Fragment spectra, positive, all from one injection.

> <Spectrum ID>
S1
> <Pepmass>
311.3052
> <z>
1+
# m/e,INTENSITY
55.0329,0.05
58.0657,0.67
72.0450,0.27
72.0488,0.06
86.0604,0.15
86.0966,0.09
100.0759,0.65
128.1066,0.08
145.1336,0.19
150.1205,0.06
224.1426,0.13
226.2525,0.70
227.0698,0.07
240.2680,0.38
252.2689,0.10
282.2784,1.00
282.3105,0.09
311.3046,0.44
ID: Likely formula C19H38N2O ([M+H]+, ion C19H39N2O+). Eluted at 265 s.
Peak formulas, by exact mass: 58.0657: C3H8N+; 72.0450: C3H6NO+; 86.0604: C4H8NO+; 86.0966: C5H12N+; 100.0759: C5H10NO+; 128.1066: C7H14NO+; 145.1336: C7H17N2O+; 226.2525: C15H32N+ (loss of C4H7NO); 240.2680: C16H34N+ (loss of C3H5NO); 252.2689: C17H34N+ (loss of C2H5NO); 282.2784: C18H36NO+ (loss of CH3N); 311.3046: precursor

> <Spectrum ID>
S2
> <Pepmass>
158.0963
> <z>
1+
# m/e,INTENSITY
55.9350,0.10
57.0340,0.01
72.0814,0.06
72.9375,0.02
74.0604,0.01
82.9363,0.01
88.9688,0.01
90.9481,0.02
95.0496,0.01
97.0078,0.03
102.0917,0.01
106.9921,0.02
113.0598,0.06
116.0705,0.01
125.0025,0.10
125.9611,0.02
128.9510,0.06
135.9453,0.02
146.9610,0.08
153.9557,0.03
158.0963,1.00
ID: No confident match or formula. Eluted at 294 s.

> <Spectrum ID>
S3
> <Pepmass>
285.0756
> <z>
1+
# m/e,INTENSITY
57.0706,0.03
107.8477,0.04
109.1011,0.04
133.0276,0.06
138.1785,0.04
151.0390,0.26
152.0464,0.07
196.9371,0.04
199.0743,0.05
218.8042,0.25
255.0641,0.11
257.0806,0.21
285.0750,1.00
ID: The ion is C16H13O5+. Eluted at 298 s.

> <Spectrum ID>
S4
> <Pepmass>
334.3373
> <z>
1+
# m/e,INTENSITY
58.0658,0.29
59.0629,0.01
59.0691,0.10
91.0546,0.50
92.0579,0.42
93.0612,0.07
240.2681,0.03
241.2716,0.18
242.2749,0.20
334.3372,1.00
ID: Ion formula probably C23H42N+. The selected precursor is its M+2 isotope peak. Eluted at 315 s.

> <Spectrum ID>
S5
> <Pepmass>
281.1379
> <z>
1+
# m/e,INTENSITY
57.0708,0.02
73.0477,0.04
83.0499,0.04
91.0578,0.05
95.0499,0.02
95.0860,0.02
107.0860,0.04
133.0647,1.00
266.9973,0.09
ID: Likely formula C15H20O5 ([M+H]+, ion C15H21O5+). Class: Benzene and substituted derivatives. Eluted at 319 s.
Peak formulas, by exact mass: 83.0499: C5H7O+; 133.0647: C9H9O+

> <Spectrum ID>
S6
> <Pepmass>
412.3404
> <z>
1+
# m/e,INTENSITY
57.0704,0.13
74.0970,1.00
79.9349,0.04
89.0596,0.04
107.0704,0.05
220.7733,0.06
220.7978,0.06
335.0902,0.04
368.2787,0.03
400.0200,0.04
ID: Ion formula probably C24H46NO4+. This scan alone may not settle the call. Eluted at 324 s.
Peak formulas, by exact mass: 57.0704: C4H9+; 74.0970: C4H12N+; 107.0704: C4H11O3+

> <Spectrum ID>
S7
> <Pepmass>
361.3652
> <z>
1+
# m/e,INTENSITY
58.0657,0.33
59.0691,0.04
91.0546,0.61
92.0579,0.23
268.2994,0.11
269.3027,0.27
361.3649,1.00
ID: Cetalkonium, CCCCCCCCCCCCCCCC[N+](C)(C)Cc1ccccc1 or a close isomer (C25H46N, [M]+). The selected precursor is its M+1 isotope peak. Eluted at 327 s.

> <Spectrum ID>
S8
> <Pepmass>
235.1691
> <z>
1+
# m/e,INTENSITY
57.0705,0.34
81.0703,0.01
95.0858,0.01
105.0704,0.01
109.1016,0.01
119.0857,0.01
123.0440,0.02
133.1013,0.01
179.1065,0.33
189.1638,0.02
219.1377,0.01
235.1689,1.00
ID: [M+H]+ of C15H22O2; a weak lead is 3,5-Ditert-butyl-4-hydroxybenzaldehyde, CC(C)(C)c1cc(C=O)cc(C(C)(C)C)c1O or something close to it. Eluted at 327 s.
Peak formulas, by exact mass: 57.0705: C4H9+; 123.0440: C7H7O2+; 179.1065: C11H15O2+ (loss of C4H8); 189.1638: C14H21+ (loss of CH2O2); 235.1689: precursor
Candidates for C15H22O2 [M+H]+, with the chance of each: 3,5-Ditert-butyl-4-hydroxybenzaldehyde, CC(C)(C)c1cc(C=O)cc(C(C)(C)C)c1O (0.44); 3,5-Di-tert-butylsalicylaldehyde, CC(C)(C)c1cc(C=O)c(O)c(C(C)(C)C)c1 (0.06); none of these (0.50)

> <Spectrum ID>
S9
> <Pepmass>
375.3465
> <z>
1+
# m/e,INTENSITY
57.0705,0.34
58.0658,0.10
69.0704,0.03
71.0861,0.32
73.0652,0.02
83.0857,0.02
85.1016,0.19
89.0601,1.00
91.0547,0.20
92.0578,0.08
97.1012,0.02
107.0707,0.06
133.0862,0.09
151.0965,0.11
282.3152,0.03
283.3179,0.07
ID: [M+H]+ of C22H46O4; a weak lead is 1-[2-[2-(2-butoxyethoxy)ethoxy]ethoxy]dodecane, CCCCCCCCCCCCOCCOCCOCCOCCCC or something close to it. Class: Organooxygen compounds. Eluted at 331 s.
Peak formulas, by exact mass: 57.0705: C4H9+; 71.0861: C5H11+; 85.1016: C6H13+; 91.0547: C7H7+; 107.0707: C4H11O3+; 151.0965: C6H15O4+
Candidates for C22H46O4 [M+H]+, with the chance of each: 1-[2-[2-(2-butoxyethoxy)ethoxy]ethoxy]dodecane, CCCCCCCCCCCCOCCOCCOCCOCCCC (0.36); 2-[2-(2-hexadecoxyethoxy)ethoxy]ethanol, CCCCCCCCCCCCCCCCOCCOCCOCCO (0.09); none of these (0.55)

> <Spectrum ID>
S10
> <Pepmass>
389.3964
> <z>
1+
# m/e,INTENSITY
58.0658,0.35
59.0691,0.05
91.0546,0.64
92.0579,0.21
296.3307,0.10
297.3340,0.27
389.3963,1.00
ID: [M]+ of C27H50N; a weak lead is N-Benzyldimethylstearyl ammonium, CCCCCCCCCCCCCCCCCC[N+](C)(C)Cc1ccccc1 or something close to it. The selected precursor is its M+1 isotope peak. Eluted at 334 s.

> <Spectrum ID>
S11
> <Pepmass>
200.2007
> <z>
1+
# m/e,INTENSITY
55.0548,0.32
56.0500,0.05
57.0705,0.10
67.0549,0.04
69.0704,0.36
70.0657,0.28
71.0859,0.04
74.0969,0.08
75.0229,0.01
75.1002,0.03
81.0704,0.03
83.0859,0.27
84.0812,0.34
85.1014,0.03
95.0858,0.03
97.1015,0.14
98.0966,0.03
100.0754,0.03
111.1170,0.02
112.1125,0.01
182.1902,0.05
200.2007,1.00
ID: Likely formula C12H25NO ([M+H]+, ion C12H26NO+). Eluted at 343 s.
Peak formulas, by exact mass: 55.0548: C4H7+; 56.0500: C3H6N+; 57.0705: C4H9+; 67.0549: C5H7+; 69.0704: C5H9+; 70.0657: C4H8N+; 71.0859: C5H11+; 74.0969: C4H12N+; 81.0704: C6H9+; 83.0859: C6H11+; 84.0812: C5H10N+; 85.1014: C6H13+; 95.0858: C7H11+; 97.1015: C7H13+; 98.0966: C6H12N+; 100.0754: C5H10NO+; 111.1170: C8H15+ (loss of C4H11NO); 182.1902: C12H24N+ (loss of H2O); 200.2007: precursor

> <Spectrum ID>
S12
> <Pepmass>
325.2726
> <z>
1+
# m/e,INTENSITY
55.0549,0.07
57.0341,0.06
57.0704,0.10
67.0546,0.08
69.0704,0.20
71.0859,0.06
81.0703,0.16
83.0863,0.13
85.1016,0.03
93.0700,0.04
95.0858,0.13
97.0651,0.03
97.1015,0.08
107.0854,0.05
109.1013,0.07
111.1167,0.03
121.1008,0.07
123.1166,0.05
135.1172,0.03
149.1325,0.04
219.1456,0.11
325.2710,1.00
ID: Low-mass fragments fit 149.1325 C11H17+, 135.1172 C10H15+, 123.1166 C9H15+, 121.1008 C9H13+, 111.1167 C8H15+, 109.1013 C8H13+, 107.0854 C8H11+, 97.1015 C7H13+, 97.0651 C6H9O+, 95.0858 C7H11+, 93.0700 C7H9+, 85.1016 C6H13+, 81.0703 C6H9+, 71.0859 C5H11+, 67.0546 C5H7+, 57.0704 C4H9+. Eluted at 352 s.

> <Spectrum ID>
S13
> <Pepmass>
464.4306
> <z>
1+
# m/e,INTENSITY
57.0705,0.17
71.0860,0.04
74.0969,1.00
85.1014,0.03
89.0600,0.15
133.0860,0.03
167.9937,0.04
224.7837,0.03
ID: Low-mass fragments fit 89.0600 C4H9O2+, 74.0969 C4H12N+. Eluted at 354 s.

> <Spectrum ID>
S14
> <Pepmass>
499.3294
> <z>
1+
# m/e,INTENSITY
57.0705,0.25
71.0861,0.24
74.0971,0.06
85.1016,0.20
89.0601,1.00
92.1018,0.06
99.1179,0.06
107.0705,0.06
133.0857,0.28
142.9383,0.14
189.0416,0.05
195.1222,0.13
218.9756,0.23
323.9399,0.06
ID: Low-mass fragments fit 133.0857 C6H13O3+, 107.0705 C4H11O3+, 89.0601 C4H9O2+, 85.1016 C6H13+. Eluted at 355 s.

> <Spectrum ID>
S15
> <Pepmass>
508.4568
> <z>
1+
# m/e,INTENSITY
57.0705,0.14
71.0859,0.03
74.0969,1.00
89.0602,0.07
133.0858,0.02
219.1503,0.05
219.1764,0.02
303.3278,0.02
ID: Low-mass fragments fit 89.0602 C4H9O2+, 74.0969 C4H12N+. Eluted at 356 s.

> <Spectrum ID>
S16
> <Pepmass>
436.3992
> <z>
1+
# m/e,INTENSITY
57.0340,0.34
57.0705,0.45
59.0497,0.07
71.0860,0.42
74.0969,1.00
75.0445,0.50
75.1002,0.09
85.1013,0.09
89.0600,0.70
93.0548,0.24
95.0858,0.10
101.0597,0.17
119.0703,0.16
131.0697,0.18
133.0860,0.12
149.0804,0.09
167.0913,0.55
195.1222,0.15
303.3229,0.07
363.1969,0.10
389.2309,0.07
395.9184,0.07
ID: The ion is C24H54NO5+. Class: Organooxygen compounds. This scan alone may not settle the call. Eluted at 356 s.
Peak formulas, by exact mass: 57.0340: C3H5O+; 57.0705: C4H9+; 59.0497: C3H7O+; 71.0860: C5H11+; 75.0445: C3H7O2+; 85.1013: C6H13+; 93.0548: C3H9O3+; 95.0858: C7H11+; 101.0597: C5H9O2+; 119.0703: C5H11O3+; 131.0697: C6H11O3+; 149.0804: C6H13O4+; 167.0913: C6H15O5+; 195.1222: C8H19O5+

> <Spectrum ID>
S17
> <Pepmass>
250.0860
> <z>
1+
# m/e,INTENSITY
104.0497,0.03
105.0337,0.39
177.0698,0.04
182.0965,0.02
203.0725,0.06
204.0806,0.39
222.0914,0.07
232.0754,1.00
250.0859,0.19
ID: Tentatively 2-Cyano-3,3-diphenylacrylic acid, N#CC(C(=O)O)=C(c1ccccc1)c1ccccc1 (C16H11NO2, [M+H]+). Eluted at 358 s.
Peak formulas, by exact mass: 105.0337: C7H5O+; 177.0698: C14H9+ (loss of C2H3NO2); 204.0806: C15H10N+ (loss of CH2O2); 222.0914: C15H12NO+ (loss of CO); 232.0754: C16H10NO+ (loss of H2O); 250.0859: precursor
Candidates for C16H11NO2 [M+H]+, with the chance of each: 2-Cyano-3,3-diphenylacrylic acid, N#CC(C(=O)O)=C(c1ccccc1)c1ccccc1 (0.68); none of these (0.32)

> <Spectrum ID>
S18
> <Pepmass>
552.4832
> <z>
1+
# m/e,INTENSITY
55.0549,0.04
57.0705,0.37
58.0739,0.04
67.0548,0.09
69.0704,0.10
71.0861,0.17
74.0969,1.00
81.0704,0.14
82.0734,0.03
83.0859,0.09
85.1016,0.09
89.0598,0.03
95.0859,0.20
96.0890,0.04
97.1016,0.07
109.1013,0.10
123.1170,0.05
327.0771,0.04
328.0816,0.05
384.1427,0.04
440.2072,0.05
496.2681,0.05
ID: Ion formula probably C30H66NO7+. This spectrum alone may not be enough to confirm it. Eluted at 358 s.
Peak formulas, by exact mass: 55.0549: C4H7+; 57.0705: C4H9+; 67.0548: C5H7+; 69.0704: C5H9+; 71.0861: C5H11+; 81.0704: C6H9+; 83.0859: C6H11+; 85.1016: C6H13+; 95.0859: C7H11+; 97.1016: C7H13+; 109.1013: C8H13+; 123.1170: C9H15+

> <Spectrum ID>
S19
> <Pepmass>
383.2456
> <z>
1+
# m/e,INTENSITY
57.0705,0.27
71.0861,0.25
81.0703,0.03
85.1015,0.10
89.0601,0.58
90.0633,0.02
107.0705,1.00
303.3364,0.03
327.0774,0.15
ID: [M+H]+ of C18H38O6S; a weak lead is 2-(2-tetradecoxyethoxy)ethyl hydrogen sulfate, CCCCCCCCCCCCCCOCCOCCOS(=O)(=O)O or something close to it. Class: Organic sulfuric acids and derivatives. Eluted at 362 s.
Peak formulas, by exact mass: 57.0705: C4H9+; 71.0861: C5H11+; 85.1015: C6H13+; 89.0601: C4H9O2+; 107.0705: C4H11O3+
Candidates for C18H38O6S [M+H]+, with the chance of each: 2-(2-tetradecoxyethoxy)ethyl hydrogen sulfate, CCCCCCCCCCCCCCOCCOCCOS(=O)(=O)O (0.65); none of these (0.35)

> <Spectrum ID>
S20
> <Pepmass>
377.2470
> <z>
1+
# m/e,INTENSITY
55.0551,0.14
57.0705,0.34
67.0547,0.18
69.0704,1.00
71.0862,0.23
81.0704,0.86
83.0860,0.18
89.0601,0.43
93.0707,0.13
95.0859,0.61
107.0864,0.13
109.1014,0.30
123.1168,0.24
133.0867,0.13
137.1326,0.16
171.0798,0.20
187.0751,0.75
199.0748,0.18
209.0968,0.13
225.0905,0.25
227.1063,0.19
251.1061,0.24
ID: Low-mass fragments fit 137.1326 C10H17+, 123.1168 C9H15+, 109.1014 C8H13+, 95.0859 C7H11+, 89.0601 C4H9O2+, 83.0860 C6H11+, 81.0704 C6H9+, 67.0547 C5H7+. Eluted at 362 s.

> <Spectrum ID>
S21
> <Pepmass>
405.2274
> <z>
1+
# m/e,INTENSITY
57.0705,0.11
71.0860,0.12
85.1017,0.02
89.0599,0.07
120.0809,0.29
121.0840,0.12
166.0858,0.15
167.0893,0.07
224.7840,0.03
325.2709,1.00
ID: Losses from the precursor: SO3 to 325.2709. Low-mass fragments fit 120.0809 C8H10N+, 89.0599 C4H9O2+. Eluted at 363 s.

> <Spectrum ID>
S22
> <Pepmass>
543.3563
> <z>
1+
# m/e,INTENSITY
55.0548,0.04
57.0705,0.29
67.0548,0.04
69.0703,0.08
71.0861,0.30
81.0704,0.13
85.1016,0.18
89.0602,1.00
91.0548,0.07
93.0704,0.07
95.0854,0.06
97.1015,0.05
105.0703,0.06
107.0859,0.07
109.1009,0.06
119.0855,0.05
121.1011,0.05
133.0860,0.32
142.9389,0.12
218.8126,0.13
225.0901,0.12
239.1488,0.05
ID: Low-mass fragments fit 133.0860 C6H13O3+, 121.1011 C9H13+, 109.1009 C8H13+, 107.0859 C8H11+, 105.0703 C8H9+, 95.0854 C7H11+, 89.0602 C4H9O2+, 85.1016 C6H13+, 69.0703 C5H9+. Eluted at 364 s.

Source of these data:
Organism or sample type: Streptomyces sp.
Mass spectrometer: Q Exactive HF
Title: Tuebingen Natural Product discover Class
Tags: Natural compounds, Streptomyces
